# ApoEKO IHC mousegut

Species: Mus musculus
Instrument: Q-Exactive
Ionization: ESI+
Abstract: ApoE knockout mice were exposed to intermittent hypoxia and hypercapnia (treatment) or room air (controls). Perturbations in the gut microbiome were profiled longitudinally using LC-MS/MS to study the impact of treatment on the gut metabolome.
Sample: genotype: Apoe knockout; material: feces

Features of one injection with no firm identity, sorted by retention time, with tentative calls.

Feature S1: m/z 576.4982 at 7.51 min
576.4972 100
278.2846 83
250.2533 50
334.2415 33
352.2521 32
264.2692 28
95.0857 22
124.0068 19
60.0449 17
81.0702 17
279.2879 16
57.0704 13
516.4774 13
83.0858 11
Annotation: Neutral losses: C2H4O2 to 516.4774. Fragments with one fitting formula: 95.0857 C7H11+, 83.0858 C6H11+, 81.0702 C6H9+, 60.0449 C2H6NO+, 57.0704 C4H9+.

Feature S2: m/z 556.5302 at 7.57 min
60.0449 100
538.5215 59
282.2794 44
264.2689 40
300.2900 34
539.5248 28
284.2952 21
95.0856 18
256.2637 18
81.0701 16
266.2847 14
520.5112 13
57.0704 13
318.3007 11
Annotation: Probably Cer 34:0;O3, C34H69NO4, as [M+H]+. Estimated probability 0.71.
Peak assignments: 57.0704 C4H9+ | 60.0449 C2H6NO+ | 81.0701 C6H9+ | 95.0856 C7H11+ | 256.2637 C16H34NO+ | 264.2689 C18H34N+ | 266.2847 C18H36N+ | 282.2794 C18H36NO+ | 284.2952 C18H38NO+ | 300.2900 C18H38NO2+ | 318.3007 C18H40NO3+ | 520.5112 C34H66NO2+ loss of 2 H2O | 538.5215 C34H68NO3+ loss of H2O

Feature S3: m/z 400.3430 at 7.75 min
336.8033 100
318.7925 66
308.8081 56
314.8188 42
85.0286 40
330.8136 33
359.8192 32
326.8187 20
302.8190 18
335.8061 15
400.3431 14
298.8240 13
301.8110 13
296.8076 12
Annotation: Composition C23H46NO4+; not identified further. Much of the strong signal is not assigned to this ion.
